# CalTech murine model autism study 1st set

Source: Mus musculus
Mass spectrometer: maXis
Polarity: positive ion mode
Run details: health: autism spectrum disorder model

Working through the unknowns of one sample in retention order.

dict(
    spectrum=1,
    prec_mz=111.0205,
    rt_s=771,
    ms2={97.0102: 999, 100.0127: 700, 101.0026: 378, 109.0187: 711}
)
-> Ion formula probably C2H8O3P+.

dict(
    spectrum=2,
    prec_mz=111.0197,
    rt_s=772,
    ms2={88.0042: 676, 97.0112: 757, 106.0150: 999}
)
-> Ion formula probably C2H8O3P+. This scan alone may not settle the call.

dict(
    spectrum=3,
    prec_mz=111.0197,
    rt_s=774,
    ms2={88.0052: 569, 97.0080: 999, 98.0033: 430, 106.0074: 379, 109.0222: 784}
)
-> Ion formula probably C2H8O3P+. This scan alone may not settle the call.

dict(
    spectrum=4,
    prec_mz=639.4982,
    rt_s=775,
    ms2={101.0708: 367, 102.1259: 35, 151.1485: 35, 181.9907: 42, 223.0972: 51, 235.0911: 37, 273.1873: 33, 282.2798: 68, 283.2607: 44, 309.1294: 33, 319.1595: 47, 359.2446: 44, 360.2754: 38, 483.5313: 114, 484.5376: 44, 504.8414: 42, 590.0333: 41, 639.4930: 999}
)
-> Fragments with one fitting formula: 151.1485 C11H19+, 101.0708 C4H9N2O+. Formula: undetermined. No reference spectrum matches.

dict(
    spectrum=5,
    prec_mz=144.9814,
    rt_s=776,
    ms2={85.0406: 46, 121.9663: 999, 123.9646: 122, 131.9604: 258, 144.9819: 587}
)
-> Reads as inorganic or metal-containing ion. Confidence 0.80.

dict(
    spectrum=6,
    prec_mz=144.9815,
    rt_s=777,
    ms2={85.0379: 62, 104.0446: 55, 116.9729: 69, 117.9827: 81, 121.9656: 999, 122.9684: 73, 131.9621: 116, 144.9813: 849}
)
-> Reads as inorganic or metal-containing ion. Confidence 0.80.

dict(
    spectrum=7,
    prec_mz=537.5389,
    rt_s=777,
    ms2={281.2921: (102, "C18H37N2+"), 282.2797: (999, "C18H36NO+"), 283.2818: 137, 299.3055: (156, "C18H39N2O+"), 537.5344: (611, "precursor")}
)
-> [M+H]+ of C34H68N2O2; a weak lead is N-[2-(hexadecanoylamino)ethyl]hexadecanamide, CCCCCCCCCCCCCCCC(=O)NCCNC(=O)CCCCCCCCCCCCCCC or something close to it. Class: Fatty Acyls. Confidence 0.62.
Ranked candidates for C34H68N2O2 [M+H]+: N-[2-(hexadecanoylamino)ethyl]hexadecanamide, CCCCCCCCCCCCCCCC(=O)NCCNC(=O)CCCCCCCCCCCCCCC 62% | none of these 38%

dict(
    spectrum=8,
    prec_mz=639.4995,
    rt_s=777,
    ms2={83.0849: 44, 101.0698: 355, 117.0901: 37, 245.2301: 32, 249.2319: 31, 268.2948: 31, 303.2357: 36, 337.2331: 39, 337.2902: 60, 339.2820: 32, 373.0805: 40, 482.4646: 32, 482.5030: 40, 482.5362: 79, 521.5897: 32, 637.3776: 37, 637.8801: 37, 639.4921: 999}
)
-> Fragments with one fitting formula: 101.0698 C4H9N2O+, 83.0849 C6H11+. Formula: undetermined. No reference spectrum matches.

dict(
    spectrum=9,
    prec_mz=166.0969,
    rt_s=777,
    ms2={80.9492: 86, 109.0775: 55, 120.0186: 55, 123.0860: 162, 124.0867: (999, "C6H10N3+ (loss of C2H2O)"), 125.0881: 152, 126.0724: 55, 127.0497: 65, 137.1072: 76, 148.0893: 117, 148.1040: 83, 149.0208: 55, 149.1065: 90, 166.0965: (992, "precursor")}
)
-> C8H12N3O+; most likely C8H11N3O as [M+H]+. No structure assigned. This scan alone may not settle the call. Confidence 0.85.
Ranked candidates for C8H11N3O [M+H]+: N-(4,6-dimethylpyrimidin-2-yl)acetamide, CC(=O)Nc1nc(C)cc(C)n1 15% | none of these 85%

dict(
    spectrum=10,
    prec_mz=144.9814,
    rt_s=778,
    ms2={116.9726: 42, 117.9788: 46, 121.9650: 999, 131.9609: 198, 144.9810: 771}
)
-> Reads as inorganic or metal-containing ion. Confidence 0.80.

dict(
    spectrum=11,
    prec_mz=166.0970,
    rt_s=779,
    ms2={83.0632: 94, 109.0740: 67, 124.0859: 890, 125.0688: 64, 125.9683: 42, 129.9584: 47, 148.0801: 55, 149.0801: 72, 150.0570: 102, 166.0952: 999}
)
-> Neutral losses: C2H2O to 124.0859. Fragments with one fitting formula: 124.0859 C6H10N3+. Formula: undetermined. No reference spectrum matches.

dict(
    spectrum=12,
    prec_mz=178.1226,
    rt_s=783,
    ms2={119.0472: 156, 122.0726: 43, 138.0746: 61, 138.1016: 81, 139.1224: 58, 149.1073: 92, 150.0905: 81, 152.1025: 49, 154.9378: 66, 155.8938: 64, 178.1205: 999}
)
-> Ion formula probably C11H16NO+. This scan alone may not settle the call.

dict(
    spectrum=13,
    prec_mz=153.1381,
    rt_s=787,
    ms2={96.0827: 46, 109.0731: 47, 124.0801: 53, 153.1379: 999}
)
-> Composition C9H17N2+; not identified further.

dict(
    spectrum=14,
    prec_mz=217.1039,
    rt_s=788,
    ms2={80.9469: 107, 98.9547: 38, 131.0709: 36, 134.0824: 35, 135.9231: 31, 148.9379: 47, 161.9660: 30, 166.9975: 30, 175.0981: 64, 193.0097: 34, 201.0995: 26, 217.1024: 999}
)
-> Reads as inorganic or metal-containing ion. This scan alone may not settle the call. Confidence 0.78.

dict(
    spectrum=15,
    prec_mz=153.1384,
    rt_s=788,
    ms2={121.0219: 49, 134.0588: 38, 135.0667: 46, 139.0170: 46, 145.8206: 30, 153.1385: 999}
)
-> Composition C9H17N2+; not identified further. This scan alone may not settle the call.

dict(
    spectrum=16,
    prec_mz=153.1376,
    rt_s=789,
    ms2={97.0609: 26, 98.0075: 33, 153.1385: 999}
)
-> Composition C9H17N2+; not identified further. This scan alone may not settle the call.

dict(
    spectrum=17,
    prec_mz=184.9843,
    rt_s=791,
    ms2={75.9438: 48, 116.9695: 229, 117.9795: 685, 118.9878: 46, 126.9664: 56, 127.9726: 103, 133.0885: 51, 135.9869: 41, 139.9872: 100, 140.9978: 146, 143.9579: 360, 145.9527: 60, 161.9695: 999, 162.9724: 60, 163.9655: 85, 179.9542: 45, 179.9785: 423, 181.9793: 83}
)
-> Reads as inorganic or metal-containing ion. Confidence 0.80.

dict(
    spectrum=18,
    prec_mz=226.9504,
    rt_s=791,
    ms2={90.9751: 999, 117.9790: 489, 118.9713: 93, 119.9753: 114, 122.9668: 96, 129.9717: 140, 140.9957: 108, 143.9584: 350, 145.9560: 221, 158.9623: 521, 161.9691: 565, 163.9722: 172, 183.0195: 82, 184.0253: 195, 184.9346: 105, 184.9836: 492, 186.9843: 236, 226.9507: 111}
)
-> Reads as inorganic or metal-containing ion. Confidence 0.80.

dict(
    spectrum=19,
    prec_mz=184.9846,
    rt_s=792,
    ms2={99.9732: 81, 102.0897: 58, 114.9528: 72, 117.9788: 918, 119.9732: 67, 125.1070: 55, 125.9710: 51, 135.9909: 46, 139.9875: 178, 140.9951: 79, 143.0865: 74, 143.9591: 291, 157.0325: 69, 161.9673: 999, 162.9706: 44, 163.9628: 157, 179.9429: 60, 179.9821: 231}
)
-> Reads as inorganic or metal-containing ion. Confidence 0.80.

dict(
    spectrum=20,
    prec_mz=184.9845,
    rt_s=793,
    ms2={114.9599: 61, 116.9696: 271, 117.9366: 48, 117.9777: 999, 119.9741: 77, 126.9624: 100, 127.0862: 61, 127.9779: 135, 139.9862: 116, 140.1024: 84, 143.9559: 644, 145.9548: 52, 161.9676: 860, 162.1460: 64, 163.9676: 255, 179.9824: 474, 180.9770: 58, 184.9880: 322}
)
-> Reads as inorganic or metal-containing ion. Confidence 0.80.

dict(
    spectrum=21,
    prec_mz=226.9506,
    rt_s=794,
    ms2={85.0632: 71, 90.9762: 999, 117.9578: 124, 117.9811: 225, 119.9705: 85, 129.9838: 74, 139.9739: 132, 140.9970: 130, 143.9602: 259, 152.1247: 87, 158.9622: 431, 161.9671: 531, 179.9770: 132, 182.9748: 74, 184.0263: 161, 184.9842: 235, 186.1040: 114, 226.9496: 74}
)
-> Reads as inorganic or metal-containing ion. This scan alone may not settle the call. Confidence 0.78.

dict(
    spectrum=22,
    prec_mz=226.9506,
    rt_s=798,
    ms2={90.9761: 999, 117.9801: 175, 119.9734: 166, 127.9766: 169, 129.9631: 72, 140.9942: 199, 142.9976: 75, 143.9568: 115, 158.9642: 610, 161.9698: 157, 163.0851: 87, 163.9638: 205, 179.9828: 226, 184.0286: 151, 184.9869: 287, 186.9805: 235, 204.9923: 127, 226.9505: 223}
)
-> Reads as inorganic or metal-containing ion. This scan alone may not settle the call. Confidence 0.78.

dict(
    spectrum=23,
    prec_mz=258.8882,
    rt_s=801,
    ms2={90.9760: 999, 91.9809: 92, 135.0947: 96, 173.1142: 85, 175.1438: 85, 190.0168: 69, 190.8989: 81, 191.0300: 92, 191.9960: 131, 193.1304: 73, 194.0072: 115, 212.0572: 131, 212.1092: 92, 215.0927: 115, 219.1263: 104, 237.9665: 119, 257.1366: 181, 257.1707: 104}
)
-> Reads as salt cluster ion (CH5O4Cl2Na3K+). This scan alone may not settle the call. Confidence 0.94.

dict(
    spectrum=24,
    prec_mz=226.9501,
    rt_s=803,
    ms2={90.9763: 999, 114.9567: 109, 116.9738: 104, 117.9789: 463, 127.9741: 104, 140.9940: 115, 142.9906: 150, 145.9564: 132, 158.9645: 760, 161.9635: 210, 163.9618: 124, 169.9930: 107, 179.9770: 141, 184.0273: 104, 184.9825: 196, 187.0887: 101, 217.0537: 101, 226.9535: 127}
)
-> Reads as inorganic or metal-containing ion. Confidence 0.80.

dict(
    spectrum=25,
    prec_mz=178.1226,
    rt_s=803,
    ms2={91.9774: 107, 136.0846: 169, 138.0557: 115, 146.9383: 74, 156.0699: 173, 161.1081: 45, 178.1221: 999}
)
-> Ion formula probably C11H16NO+.
